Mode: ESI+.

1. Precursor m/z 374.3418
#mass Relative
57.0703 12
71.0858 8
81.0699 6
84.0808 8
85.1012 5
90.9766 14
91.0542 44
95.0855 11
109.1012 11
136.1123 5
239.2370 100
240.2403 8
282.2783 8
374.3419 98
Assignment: C25H44NO+; most likely C25H44NO as [M]+. No structure assigned. Observed at 6.3 min.
Structure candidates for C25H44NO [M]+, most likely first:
- CCCCCCCCCCCC(=O)CCCC[N+](C)(C)Cc1ccccc1 (in silico): 0.15
- CCCCCCCCCCCCC(=O)CCC[N+](C)(C)Cc1ccccc1 (in silico): 0.06
- other: 0.79

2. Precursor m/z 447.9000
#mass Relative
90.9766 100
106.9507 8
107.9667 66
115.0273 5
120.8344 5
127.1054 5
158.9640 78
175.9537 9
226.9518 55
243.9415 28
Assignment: Likely inorganic or metal-containing ion. Observed at 8.8 min.

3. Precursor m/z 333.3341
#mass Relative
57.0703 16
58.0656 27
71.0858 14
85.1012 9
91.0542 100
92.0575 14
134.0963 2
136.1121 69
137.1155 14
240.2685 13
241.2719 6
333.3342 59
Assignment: Tentative composition C23H42N+. The selected precursor is its M+1 isotope peak. Observed at 6.4 min.

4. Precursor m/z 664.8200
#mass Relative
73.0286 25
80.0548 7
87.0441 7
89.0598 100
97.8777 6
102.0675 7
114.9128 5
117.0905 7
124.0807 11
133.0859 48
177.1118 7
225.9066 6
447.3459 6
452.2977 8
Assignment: No confident match or formula. Observed at 6.4 min.

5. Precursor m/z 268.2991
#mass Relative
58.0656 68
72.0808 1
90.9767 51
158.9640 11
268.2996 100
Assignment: Tentative composition C18H38N+. Possibly formed in the source. Observed at 7.1 min.

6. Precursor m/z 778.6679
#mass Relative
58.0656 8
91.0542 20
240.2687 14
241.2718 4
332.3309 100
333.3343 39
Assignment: Not annotated. Observed at 6.6 min.

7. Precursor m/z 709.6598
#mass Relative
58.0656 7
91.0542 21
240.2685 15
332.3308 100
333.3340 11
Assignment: Candidate ion formulas, none certain: C47H85N2O2+ (83% of fragment height). Observed at 6.5 min.

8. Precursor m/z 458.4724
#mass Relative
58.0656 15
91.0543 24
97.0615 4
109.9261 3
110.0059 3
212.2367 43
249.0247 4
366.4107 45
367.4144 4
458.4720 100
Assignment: Likely benzyl-didodecyl-methylazanium, CCCCCCCCCCCC[N+](C)(CCCCCCCCCCCC)Cc1ccccc1 or a close isomer (C32H60N, [M]+). Class: Benzene and substituted derivatives. Observed at 8.3 min.
Structure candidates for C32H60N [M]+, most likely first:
- benzyl-didodecyl-methylazanium, CCCCCCCCCCCC[N+](C)(CCCCCCCCCCCC)Cc1ccccc1: 0.74
- other: 0.26

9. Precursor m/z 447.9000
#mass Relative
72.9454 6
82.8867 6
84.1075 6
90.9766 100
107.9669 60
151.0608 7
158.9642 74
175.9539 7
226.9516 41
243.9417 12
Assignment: Likely inorganic or metal-containing ion. Observed at 9.3 min.

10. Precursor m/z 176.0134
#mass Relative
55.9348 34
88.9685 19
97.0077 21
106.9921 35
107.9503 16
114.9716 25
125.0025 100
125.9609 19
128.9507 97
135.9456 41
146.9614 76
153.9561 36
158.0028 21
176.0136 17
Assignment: Precursor loses H2O to 158.0028, C5H8 to 107.9503. Observed at 12.5 min.

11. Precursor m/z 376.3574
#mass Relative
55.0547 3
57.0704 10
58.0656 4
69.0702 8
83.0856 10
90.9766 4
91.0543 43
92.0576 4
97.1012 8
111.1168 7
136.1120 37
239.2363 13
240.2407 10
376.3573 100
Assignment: C25H46NO+; most likely C25H46NO as [M]+. No structure assigned. Class: Benzene and substituted derivatives. Observed at 6.3 min.
Structure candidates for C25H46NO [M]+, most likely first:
- CCCCCCCCCCCCCCCC(O)[N+](C)(C)Cc1ccccc1 (in silico): 0.12
- benzyl-(2-hydroxyhexadecyl)-dimethylazanium, CCCCCCCCCCCCCCC(O)C[N+](C)(C)Cc1ccccc1: 0.03
- other: 0.85

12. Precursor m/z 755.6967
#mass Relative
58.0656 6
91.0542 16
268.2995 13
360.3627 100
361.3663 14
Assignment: No annotation. Observed at 7.2 min.

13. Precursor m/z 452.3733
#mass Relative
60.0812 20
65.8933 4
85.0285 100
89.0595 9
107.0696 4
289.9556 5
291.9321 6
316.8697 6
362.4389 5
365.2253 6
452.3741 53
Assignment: Ion formula C27H50NO4+; adduct and structure open. Class: Fatty Acyls. A better scan would help confirm this. Observed at 6.8 min.

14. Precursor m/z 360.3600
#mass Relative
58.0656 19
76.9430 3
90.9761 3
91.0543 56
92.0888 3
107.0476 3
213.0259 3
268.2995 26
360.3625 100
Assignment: No annotation. Observed at 11.9 min.

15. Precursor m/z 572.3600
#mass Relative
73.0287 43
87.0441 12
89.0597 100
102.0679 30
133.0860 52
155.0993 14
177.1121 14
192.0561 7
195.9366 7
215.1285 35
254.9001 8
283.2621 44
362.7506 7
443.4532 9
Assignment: Tentative composition C33H50NO7+. This spectrum alone may not be enough to confirm it. Observed at 6.9 min.

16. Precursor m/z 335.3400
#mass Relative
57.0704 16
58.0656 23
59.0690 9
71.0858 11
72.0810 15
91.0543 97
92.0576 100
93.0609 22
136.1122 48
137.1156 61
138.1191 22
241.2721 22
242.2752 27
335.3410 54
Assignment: Not annotated. Observed at 6.5 min.

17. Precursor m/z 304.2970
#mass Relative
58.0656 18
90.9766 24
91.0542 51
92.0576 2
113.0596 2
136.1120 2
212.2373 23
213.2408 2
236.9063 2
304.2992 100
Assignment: No annotation. Observed at 7.1 min.

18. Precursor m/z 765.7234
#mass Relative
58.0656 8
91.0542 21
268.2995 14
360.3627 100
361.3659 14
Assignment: Unknown. Observed at 7.2 min.

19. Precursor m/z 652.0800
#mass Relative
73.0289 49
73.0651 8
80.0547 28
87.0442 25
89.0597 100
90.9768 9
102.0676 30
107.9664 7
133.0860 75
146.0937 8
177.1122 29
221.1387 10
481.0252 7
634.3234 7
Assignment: Unassigned. Observed at 6.5 min.

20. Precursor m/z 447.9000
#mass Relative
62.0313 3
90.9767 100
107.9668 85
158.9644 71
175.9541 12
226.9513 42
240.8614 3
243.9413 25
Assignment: Likely inorganic or metal-containing ion. Observed at 11.7 min.

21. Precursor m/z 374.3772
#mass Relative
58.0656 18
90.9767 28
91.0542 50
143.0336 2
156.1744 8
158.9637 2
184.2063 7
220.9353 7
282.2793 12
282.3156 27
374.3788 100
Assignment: [M]+ of C26H48N; a weak lead is benzyl-heptadecyl-dimethylazanium, CCCCCCCCCCCCCCCCC[N+](C)(C)Cc1ccccc1 or something close to it. Class: Benzene and substituted derivatives. Observed at 7.0 min.
Structure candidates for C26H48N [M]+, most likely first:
- benzyl-heptadecyl-dimethylazanium, CCCCCCCCCCCCCCCCC[N+](C)(C)Cc1ccccc1: 0.42
- CCCCCCCCCCCCCCCC(C)[N+](C)(C)Cc1ccccc1 (in silico): 0.06
- other: 0.52

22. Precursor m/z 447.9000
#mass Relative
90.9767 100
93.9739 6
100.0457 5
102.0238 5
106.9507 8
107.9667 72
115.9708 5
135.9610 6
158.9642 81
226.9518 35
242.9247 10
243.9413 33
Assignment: Likely inorganic or metal-containing ion. Observed at 7.7 min.

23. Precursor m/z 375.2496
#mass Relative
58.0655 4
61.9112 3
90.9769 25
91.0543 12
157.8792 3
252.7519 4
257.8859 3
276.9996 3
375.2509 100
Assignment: Unassigned. Observed at 6.8 min.

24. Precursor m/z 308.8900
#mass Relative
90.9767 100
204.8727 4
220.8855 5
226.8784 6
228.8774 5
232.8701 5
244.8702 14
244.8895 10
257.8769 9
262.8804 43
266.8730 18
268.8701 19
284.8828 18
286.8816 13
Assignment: Likely inorganic or metal-containing ion. Observed at 11.9 min.

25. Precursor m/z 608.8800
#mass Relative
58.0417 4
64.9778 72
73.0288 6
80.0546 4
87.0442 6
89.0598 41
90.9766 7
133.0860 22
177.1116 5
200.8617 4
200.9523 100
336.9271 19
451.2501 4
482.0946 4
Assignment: Likely inorganic or metal-containing ion. Observed at 11.9 min.

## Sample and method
Sample origin: Homo sapiens
Mass spectrometer: Q Exactive
Preparation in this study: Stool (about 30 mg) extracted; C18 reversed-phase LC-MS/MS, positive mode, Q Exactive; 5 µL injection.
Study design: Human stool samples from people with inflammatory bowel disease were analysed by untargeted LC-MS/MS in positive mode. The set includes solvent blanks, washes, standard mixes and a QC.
Material: feces
Clinical group: inflammatory bowel disease
Method: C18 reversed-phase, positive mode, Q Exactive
Title: SEED - Hyperbaric
